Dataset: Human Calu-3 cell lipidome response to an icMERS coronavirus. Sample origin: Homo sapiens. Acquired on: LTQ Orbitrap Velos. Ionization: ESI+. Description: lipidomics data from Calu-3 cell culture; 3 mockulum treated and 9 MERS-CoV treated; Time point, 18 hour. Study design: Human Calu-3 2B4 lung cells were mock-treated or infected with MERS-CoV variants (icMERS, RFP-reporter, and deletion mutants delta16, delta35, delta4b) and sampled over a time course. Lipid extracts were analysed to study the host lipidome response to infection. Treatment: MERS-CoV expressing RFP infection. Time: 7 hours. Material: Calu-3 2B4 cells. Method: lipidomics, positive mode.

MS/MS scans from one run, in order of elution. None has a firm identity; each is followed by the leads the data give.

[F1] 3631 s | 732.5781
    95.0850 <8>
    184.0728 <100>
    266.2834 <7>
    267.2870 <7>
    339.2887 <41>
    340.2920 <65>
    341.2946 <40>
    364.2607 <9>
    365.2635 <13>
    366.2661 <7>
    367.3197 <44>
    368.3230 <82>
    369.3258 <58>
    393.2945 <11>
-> Small ions: 95.0850 C7H11+.

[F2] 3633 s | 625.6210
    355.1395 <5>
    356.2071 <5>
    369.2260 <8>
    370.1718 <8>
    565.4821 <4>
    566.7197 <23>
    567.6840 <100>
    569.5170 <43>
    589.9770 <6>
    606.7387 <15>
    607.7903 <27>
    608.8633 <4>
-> Reads as inorganic or metal-containing ion.

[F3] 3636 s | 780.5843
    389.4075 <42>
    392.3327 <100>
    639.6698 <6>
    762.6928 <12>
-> Composition C45H83NO7P+; not identified further. A better scan would help confirm this.

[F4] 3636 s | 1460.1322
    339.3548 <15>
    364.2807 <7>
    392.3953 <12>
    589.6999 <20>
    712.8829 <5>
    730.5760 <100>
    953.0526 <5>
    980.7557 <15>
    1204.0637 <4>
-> Ion formula probably C82H161N2O14P2+. Another ion of the same compound would help confirm this. Some main peaks are unassigned, so the spectrum may be mixed.

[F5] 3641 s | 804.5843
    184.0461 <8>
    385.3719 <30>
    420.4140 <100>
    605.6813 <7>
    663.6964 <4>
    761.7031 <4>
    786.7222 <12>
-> Composition C47H83NO7P+; not identified further. A better scan would help confirm this. Some main peaks are unassigned, so the spectrum may be mixed.

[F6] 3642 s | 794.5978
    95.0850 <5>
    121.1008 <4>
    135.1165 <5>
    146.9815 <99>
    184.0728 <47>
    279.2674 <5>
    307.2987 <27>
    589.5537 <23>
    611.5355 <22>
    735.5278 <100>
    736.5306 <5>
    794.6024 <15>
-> Tentatively the lipid PC O-36:2 (C44H86NO7P, [M+Na]+).
Peak formulas, by exact mass: 794.6024 = precursor; 735.5278 = C41H77NaO7P+ (loss of C3H9N); 589.5537 = C39H73O3+; 307.2987 = C21H39O+; 279.2674 = C19H35O+; 146.9815 = C2H5NaO4P+; 135.1165 = C10H15+; 121.1008 = C9H13+; 95.0850 = C7H11+

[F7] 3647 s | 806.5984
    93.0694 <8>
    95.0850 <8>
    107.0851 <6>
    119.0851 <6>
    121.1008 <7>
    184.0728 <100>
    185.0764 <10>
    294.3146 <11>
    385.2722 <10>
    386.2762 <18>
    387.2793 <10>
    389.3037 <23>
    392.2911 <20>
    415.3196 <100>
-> Ion formula probably C47H85NO7P+.
Peak formulas, by exact mass: 415.3196 = C27H43O3+; 392.2911 = C20H43NO4P+; 389.3037 = C25H41O3+; 385.2722 = C25H37O3+; 294.3146 = C20H40N+; 184.0728 = C5H15NO4P+; 121.1008 = C9H13+; 119.0851 = C9H11+; 107.0851 = C8H11+; 95.0850 = C7H11+; 93.0694 = C7H9+

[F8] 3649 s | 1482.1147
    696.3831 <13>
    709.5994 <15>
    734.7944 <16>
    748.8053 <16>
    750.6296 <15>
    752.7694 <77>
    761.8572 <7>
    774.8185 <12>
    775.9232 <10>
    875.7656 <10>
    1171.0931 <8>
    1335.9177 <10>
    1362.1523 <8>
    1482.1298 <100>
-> Ion formula probably C82H160N2NaO14P2+. Another ion of the same compound would help confirm this. Some main peaks are unassigned, so the spectrum may be mixed.

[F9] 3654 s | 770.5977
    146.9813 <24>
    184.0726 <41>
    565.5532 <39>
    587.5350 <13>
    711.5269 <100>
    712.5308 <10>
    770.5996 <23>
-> Ion formula probably C42H86NNaO7P+. Class: Glycerophospholipids.
Peak formulas, by exact mass: 770.5996 = precursor; 711.5269 = C39H77NaO7P+ (loss of C3H9N); 587.5350 = C37H72NaO3+; 565.5532 = C37H73O3+; 146.9813 = C2H5NaO4P+

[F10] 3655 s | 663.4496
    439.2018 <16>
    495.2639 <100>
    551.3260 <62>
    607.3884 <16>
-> Likely Tris(2,4-di-tert-butylphenyl)phosphate, CC(C)(C)c1ccc(OP(=O)(Oc2ccc(C(C)(C)C)cc2C(C)(C)C)Oc2ccc(C(C)(C)C)cc2C(C)(C)C)c(C(C)(C)C)c1 or a close isomer (C42H63O4P, [M+H]+). Class: Organic phosphoric acids and derivatives.
Peak formulas, by exact mass: 607.3884 = C38H56O4P+ (loss of C4H8); 551.3260 = C34H48O4P+; 495.2639 = C30H40O4P+; 439.2018 = C26H32O4P+
Ranked candidates for C42H63O4P [M+H]+: Tris(2,4-di-tert-butylphenyl)phosphate, CC(C)(C)c1ccc(OP(=O)(Oc2ccc(C(C)(C)C)cc2C(C)(C)C)Oc2ccc(C(C)(C)C)cc2C(C)(C)C)c(C(C)(C)C)c1: 0.40; tris(3,5-ditert-butylphenyl) phosphate, CC(C)(C)c1cc(OP(=O)(Oc2cc(C(C)(C)C)cc(C(C)(C)C)c2)Oc2cc(C(C)(C)C)cc(C(C)(C)C)c2)cc(C(C)(C)C)c1: 0.04; other: 0.56

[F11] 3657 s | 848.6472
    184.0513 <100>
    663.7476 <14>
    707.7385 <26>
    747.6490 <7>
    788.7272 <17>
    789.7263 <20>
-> Likely formula C50H90NO7P ([M+H]+, ion C50H91NO7P+). A better scan would help confirm this.

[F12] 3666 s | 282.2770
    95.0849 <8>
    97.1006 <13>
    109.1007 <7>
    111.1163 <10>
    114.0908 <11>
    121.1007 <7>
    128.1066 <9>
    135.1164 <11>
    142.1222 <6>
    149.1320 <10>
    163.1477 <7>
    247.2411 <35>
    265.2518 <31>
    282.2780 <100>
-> Tentatively the lipid FA 18:1 amide (C18H35NO, [M+H]+).
Peak formulas, by exact mass: 282.2780 = precursor; 265.2518 = C18H33O+ (loss of NH3); 247.2411 = C18H31+ (loss of H2O + NH3); 149.1320 = C11H17+; 142.1222 = C8H16NO+; 135.1164 = C10H15+; 128.1066 = C7H14NO+; 121.1007 = C9H13+; 114.0908 = C6H12NO+; 111.1163 = C8H15+; 109.1007 = C8H13+; 97.1006 = C7H13+; 95.0849 = C7H11+

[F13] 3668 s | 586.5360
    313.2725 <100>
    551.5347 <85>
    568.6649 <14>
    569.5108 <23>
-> Ion formula probably C35H72NO5+.
Peak formulas, by exact mass: 569.5108 = C35H69O5+ (loss of NH3); 313.2725 = C19H37O3+

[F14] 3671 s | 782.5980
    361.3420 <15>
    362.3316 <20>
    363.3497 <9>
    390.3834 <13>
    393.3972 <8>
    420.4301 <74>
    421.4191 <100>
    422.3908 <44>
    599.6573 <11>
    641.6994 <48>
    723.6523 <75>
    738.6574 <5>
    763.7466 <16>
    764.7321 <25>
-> Ion formula probably C45H85NO7P+. A better scan would help confirm this. Some main peaks are unassigned, so the spectrum may be mixed.

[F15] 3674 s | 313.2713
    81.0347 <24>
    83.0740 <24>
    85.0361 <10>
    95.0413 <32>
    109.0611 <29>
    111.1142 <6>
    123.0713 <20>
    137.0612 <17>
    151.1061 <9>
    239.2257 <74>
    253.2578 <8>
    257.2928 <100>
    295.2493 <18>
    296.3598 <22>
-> Composition C19H37O3+; not identified further. A better scan would help confirm this. Some main peaks are unassigned, so the spectrum may be mixed.

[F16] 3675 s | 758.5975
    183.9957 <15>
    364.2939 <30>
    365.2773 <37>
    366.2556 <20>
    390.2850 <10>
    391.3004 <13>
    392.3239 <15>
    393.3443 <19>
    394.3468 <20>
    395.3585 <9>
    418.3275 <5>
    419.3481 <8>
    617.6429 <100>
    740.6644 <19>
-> Ion formula probably C43H85NO7P+. A better scan would help confirm this.

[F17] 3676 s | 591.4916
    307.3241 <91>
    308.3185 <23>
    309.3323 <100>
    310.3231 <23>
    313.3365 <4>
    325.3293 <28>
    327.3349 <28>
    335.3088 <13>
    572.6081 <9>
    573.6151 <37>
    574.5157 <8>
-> Composition C35H68NaO5+; not identified further. A better scan would help confirm this.

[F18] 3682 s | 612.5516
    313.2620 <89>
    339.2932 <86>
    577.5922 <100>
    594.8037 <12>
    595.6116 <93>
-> Ion formula probably C37H74NO5+. A better scan would help confirm this. Some main peaks are unassigned, so the spectrum may be mixed.

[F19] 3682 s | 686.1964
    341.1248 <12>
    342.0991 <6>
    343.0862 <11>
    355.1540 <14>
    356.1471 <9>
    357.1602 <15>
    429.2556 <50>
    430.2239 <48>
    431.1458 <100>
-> Reads as siloxane background ion. A better scan would help confirm this.

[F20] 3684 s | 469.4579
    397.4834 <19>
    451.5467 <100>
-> Ion formula probably C30H61O3+. A better scan would help confirm this. Some main peaks are unassigned, so the spectrum may be mixed.

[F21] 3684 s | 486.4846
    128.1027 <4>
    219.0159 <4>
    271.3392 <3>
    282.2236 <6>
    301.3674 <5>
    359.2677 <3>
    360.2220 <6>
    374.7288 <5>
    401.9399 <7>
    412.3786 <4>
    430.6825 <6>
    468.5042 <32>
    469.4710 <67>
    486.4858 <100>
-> Ion formula probably C30H64NO3+. A better scan would help confirm this.

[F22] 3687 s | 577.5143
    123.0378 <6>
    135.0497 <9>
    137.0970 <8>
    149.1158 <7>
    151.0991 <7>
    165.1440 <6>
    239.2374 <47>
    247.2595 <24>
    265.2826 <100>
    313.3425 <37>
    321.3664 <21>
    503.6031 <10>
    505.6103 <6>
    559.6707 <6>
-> Composition C37H69O4+; not identified further. A better scan would help confirm this.

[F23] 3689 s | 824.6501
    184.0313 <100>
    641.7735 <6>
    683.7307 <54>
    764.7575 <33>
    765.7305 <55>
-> Composition C48H91NO7P+; not identified further. A better scan would help confirm this.

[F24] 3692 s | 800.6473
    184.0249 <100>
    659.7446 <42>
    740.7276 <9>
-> Ion formula probably C46H91NO7P+. A better scan would help confirm this.

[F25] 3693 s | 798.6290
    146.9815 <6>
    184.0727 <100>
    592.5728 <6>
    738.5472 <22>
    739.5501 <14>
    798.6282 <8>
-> Tentatively the lipid PC O-38:3 (C46H88NO7P, [M+H]+). A better scan would help confirm this.
Peak formulas, by exact mass: 798.6282 = precursor; 184.0727 = C5H15NO4P+

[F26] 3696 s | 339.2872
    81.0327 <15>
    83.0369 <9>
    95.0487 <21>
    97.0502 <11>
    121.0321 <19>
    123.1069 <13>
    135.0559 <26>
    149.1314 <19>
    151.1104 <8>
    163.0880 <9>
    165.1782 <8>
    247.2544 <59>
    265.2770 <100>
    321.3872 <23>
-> Composition C21H39O3+; not identified further. A better scan would help confirm this. Some main peaks are unassigned, so the spectrum may be mixed.

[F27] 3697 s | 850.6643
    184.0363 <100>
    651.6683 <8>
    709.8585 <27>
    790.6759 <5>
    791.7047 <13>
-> Tentatively the lipid PC 42:3 (C50H94NO8P, [M+H-H2O]+). A better scan would help confirm this.
Peak formulas, by exact mass: 184.0363 = C4H11NO5P+

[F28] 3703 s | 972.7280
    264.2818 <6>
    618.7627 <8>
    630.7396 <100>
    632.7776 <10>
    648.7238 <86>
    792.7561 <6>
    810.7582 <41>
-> Ion formula probably C54H102NO13+.

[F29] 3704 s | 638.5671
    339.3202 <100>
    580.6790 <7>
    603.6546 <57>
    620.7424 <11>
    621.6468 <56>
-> Composition C39H76NO5+; not identified further. A better scan would help confirm this. Some main peaks are unassigned, so the spectrum may be mixed.
